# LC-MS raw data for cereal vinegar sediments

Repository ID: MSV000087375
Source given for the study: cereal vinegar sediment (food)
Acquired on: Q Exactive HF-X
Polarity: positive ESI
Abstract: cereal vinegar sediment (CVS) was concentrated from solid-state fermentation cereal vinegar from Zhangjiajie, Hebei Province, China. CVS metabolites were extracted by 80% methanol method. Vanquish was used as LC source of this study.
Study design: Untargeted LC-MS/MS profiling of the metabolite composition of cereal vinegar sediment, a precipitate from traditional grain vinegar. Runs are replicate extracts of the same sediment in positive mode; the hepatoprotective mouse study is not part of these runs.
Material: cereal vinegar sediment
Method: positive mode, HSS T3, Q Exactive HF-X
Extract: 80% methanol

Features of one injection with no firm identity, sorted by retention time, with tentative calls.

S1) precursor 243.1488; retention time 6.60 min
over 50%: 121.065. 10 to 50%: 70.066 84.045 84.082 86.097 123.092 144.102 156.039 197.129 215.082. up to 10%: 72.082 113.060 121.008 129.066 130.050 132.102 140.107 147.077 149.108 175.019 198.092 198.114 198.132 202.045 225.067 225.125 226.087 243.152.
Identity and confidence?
Ion formula probably C15H19N2O+. This spectrum alone may not be enough to confirm it.
Peaks:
70.066 C4H8N+ (C11H11NO lost)
72.082 C4H10N+ (C11H9NO lost)
84.045 C4H6NO+ (C11H13N lost)
84.082 C5H10N+ (C10H9NO lost)
86.097 C5H12N+ (C10H7NO lost)
121.065 C8H9O+ (C7H10N2 lost)
123.092 C7H11N2+ (C8H8O lost)
140.107 C8H14NO+ (C7H5N lost)
149.108 C9H13N2+ (C6H6O lost)
198.092 C13H12NO+ (C2H7N lost)
243.152 precursor

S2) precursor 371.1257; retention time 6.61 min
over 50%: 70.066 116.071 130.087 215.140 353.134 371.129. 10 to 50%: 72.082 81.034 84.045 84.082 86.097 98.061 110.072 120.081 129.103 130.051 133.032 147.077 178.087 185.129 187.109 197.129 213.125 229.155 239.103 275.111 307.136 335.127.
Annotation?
Small ions: 147.077 C5H11N2O3+, 130.087 C6H12NO2+, 130.051 C5H8NO3+, 129.103 C6H13N2O+, 120.081 C8H10N+, 116.071 C5H10NO2+, 110.072 C5H8N3+, 98.061 C5H8NO+, 86.097 C5H12N+, 84.082 C5H10N+, 84.045 C4H6NO+, 81.034 C5H5O+, 72.082 C4H10N+, 70.066 C4H8N+. Possible markers: 110.072 (histidine immonium), 86.097 (leucine or isoleucine immonium), 84.082 (lysine or pipecolate immonium).

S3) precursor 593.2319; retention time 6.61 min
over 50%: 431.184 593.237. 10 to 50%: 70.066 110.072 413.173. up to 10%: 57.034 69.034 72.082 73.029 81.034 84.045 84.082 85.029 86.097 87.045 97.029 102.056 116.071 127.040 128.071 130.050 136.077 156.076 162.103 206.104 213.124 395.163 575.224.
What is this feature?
Small ions: 116.071 C5H10NO2+, 110.072 C5H8N3+, 97.029 C5H5O2+, 86.097 C5H12N+, 85.029 C4H5O2+, 84.082 C5H10N+, 84.045 C4H6NO+, 72.082 C4H10N+, 70.066 C4H8N+. Possible markers: 70.066 (proline immonium).

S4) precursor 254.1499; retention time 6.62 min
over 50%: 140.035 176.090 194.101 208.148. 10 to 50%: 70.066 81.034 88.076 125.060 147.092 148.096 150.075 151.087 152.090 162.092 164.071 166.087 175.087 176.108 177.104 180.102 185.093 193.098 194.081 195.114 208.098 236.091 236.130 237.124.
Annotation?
Neutral losses: NH3 to 237.124. Small ions: 151.087 C8H11N2O+, 147.092 C9H11N2+, 140.035 C6H6NO3+, 125.060 C7H9O2+, 88.076 C4H10NO+, 81.034 C5H5O+, 70.066 C4H8N+. Possible markers: 70.066 (proline immonium).

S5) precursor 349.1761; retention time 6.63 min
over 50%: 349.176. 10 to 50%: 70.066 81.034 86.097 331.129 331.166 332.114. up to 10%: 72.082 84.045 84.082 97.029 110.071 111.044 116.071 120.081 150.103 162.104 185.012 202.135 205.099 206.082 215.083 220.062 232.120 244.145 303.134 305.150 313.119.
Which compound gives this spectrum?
Ion C18H25N2O5+, likely [M+H]+ of C18H24N2O5; structure open. This scan alone may not settle the call.
Chance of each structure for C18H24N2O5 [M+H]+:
Enalaprilat, CC(NC(CCc1ccccc1)C(=O)O)C(=O)N1CCCC1C(=O)O (0.36)
none of these (0.64)
Peaks:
70.066 C4H8N+
72.082 C4H10N+
81.034 C5H5O+
84.045 C4H6NO+
84.082 C5H10N+
86.097 C5H12N+
97.029 C5H5O2+
111.044 C6H7O2+
116.071 C5H10NO2+
120.081 C8H10N+
162.104 C11H14O+•
205.099 C11H13N2O2+ (C7H12O3 lost)
206.082 C11H12NO3+ (C7H13NO2 lost)
215.083 C12H11N2O2+ (C6H14O3 lost)
220.062 C11H10NO4+ (C7H15NO lost)
303.134 C16H19N2O4+ (C2H6O lost)
305.150 C16H21N2O4+ (C2H4O lost)
331.166 C18H23N2O4+ (H2O lost)
349.176 precursor

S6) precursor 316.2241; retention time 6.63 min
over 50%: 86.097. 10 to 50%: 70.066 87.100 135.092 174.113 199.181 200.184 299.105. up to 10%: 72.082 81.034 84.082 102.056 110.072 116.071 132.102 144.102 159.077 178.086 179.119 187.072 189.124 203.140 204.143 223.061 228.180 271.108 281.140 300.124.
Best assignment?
Small ions: 174.113 C8H16NO3+, 159.077 C6H11N2O3+, 144.102 C7H14NO2+, 132.102 C6H14NO2+, 102.056 C4H8NO2+, 86.097 C5H12N+, 81.034 C5H5O+, 72.082 C4H10N+, 70.066 C4H8N+. Possible markers: 86.097 (leucine or isoleucine immonium), 70.066 (proline immonium).

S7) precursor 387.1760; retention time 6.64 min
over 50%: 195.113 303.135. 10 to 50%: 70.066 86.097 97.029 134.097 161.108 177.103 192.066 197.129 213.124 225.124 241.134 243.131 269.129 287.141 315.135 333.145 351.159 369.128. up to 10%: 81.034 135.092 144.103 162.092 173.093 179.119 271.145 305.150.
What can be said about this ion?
Neutral losses: 3 H2O to 333.145, C6H10O5 to 225.124. Ranked ion formulas (unconfirmed): C17H27N2O8+ (87% of fragment height). Under C17H27N2O8+: main product ions: 333.145 C17H21N2O5+, 315.135 C17H19N2O4+, 305.150 C16H21N2O4+, 303.135 C16H19N2O4+, 287.141 C16H19N2O3+, 271.145 C16H19N2O2+, 269.129 C16H17N2O2+, 241.134 C15H17N2O+, 225.124 C11H17N2O3+, 213.124 C10H17N2O3+, 197.129 C10H17N2O2+, 195.113 C10H15N2O2+, 192.066 C10H10NO3+, 179.119 C10H15N2O+, 177.103 C10H13N2O+, 173.093 C7H13N2O3+, 162.092 C10H12NO+, 161.108 C10H13N2+, 144.103 C7H14NO2+, 135.092 C8H11N2+, 134.097 C9H12N+, 97.029 C5H5O2+, 86.097 C5H12N+, 81.034 C5H5O+, 70.066 C4H8N+.

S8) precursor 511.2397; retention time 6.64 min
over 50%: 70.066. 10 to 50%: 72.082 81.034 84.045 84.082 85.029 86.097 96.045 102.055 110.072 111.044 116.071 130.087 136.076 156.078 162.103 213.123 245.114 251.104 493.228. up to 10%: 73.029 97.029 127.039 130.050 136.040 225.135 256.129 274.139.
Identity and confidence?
Small ions: 162.103 C9H12N3+, 156.078 C6H10N3O2+, 130.087 C6H12NO2+, 130.050 C5H8NO3+, 127.039 C6H7O3+, 116.071 C5H10NO2+, 111.044 C6H7O2+, 110.072 C5H8N3+, 102.055 C4H8NO2+, 97.029 C5H5O2+, 96.045 C5H6NO+, 86.097 C5H12N+, 85.029 C4H5O2+, 84.082 C5H10N+, 84.045 C4H6NO+, 81.034 C5H5O+, 73.029 C3H5O2+, 72.082 C4H10N+, 70.066 C4H8N+. Possible markers: 110.072 (histidine immonium), 86.097 (leucine or isoleucine immonium), 84.082 (lysine or pipecolate immonium). Ranked ion formulas (unconfirmed): C23H35N4O9+ (87% of fragment height).

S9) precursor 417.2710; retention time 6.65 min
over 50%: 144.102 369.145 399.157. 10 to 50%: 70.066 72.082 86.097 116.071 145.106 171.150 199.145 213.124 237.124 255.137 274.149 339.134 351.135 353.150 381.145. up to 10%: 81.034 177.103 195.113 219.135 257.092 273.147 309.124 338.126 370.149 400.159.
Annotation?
Small ions: 171.150 C9H19N2O+, 144.102 C7H14NO2+, 116.071 C5H10NO2+, 86.097 C5H12N+, 81.034 C5H5O+, 72.082 C4H10N+, 70.066 C4H8N+. Possible markers: 86.097 (leucine or isoleucine immonium), 70.066 (proline immonium).

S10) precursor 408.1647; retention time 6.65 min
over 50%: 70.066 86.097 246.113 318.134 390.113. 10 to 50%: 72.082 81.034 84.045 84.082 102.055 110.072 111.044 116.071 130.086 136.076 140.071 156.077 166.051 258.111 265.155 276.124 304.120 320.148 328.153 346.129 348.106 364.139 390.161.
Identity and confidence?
Neutral losses: C5H8O4 to 276.124, C6H10O5 to 246.113. Small ions: 156.077 C6H10N3O2+, 140.071 C7H10NO2+, 136.076 C8H10NO+, 116.071 C5H10NO2+, 110.072 C5H8N3+, 86.097 C5H12N+, 84.082 C5H10N+, 84.045 C4H6NO+, 81.034 C5H5O+, 72.082 C4H10N+, 70.066 C4H8N+. Possible markers: 136.076 (tyrosine immonium), 110.072 (histidine immonium), 86.097 (leucine or isoleucine immonium).

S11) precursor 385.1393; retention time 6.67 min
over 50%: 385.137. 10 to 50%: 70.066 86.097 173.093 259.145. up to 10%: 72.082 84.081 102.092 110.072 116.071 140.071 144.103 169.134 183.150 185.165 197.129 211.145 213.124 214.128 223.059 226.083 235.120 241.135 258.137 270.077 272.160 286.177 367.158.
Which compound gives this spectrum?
Small ions: 173.093 C7H13N2O3+, 144.103 C7H14NO2+, 140.071 C7H10NO2+, 116.071 C5H10NO2+, 110.072 C5H8N3+, 102.092 C5H12NO+, 86.097 C5H12N+, 84.081 C5H10N+, 72.082 C4H10N+, 70.066 C4H8N+. Possible markers: 110.072 (histidine immonium), 86.097 (leucine or isoleucine immonium), 70.066 (proline immonium).

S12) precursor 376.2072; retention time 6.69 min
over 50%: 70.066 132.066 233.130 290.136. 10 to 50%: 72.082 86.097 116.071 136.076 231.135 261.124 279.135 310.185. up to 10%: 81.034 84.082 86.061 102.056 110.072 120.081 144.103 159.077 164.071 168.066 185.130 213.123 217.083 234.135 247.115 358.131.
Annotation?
Small ions: 168.066 C8H10NO3+, 144.103 C7H14NO2+, 136.076 C8H10NO+, 132.066 C5H10NO3+, 116.071 C5H10NO2+, 110.072 C5H8N3+, 86.097 C5H12N+, 84.082 C5H10N+, 81.034 C5H5O+, 72.082 C4H10N+, 70.066 C4H8N+. Possible markers: 136.076 (tyrosine immonium), 86.097 (leucine or isoleucine immonium), 70.066 (proline immonium). Ranked ion formulas (unconfirmed): C16H30N3O7+ (88% of fragment height).

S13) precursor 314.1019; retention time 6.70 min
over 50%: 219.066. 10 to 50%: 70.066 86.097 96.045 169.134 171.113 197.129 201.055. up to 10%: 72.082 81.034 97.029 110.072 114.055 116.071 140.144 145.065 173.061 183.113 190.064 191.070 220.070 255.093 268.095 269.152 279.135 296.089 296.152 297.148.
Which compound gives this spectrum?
Ion C17H16NO5+, likely [M+H]+ of C17H15NO5; structure open.
Peaks:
70.066 C4H8N+
81.034 C5H5O+
96.045 C5H6NO+
97.029 C5H5O2+
116.071 C5H10NO2+ (C12H6O3 lost)
145.065 C10H9O+ (C7H7NO4 lost)
173.061 C11H9O2+ (C6H7NO3 lost)
201.055 C12H9O3+ (C5H7NO2 lost)
219.066 C12H11O4+ (C5H5NO lost)

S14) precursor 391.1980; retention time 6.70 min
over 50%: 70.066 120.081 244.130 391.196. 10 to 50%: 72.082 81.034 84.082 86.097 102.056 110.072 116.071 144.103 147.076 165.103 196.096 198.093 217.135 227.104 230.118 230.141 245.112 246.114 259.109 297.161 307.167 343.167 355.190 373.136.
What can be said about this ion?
Small ions: 165.103 C9H13N2O+, 144.103 C7H14NO2+, 120.081 C8H10N+, 116.071 C5H10NO2+, 110.072 C5H8N3+, 102.056 C4H8NO2+, 86.097 C5H12N+, 84.082 C5H10N+, 81.034 C5H5O+, 72.082 C4H10N+, 70.066 C4H8N+. Possible markers: 120.081 (phenylalanine immonium), 86.097 (leucine or isoleucine immonium), 70.066 (proline immonium). Ranked ion formulas (unconfirmed): C19H27N4O5+ (85% of fragment height).

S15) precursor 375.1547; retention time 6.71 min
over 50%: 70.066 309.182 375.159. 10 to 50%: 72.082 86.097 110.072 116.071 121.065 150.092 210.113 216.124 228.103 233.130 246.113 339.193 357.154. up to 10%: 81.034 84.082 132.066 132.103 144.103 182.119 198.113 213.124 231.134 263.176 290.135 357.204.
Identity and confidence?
Neutral losses: C5H7NO3 to 246.113. Small ions: 150.092 C9H12NO+, 144.103 C7H14NO2+, 132.103 C6H14NO2+, 132.066 C5H10NO3+, 121.065 C8H9O+, 116.071 C5H10NO2+, 110.072 C5H8N3+, 86.097 C5H12N+, 84.082 C5H10N+, 81.034 C5H5O+, 72.082 C4H10N+, 70.066 C4H8N+. Possible markers: 110.072 (histidine immonium), 86.097 (leucine or isoleucine immonium), 70.066 (proline immonium).
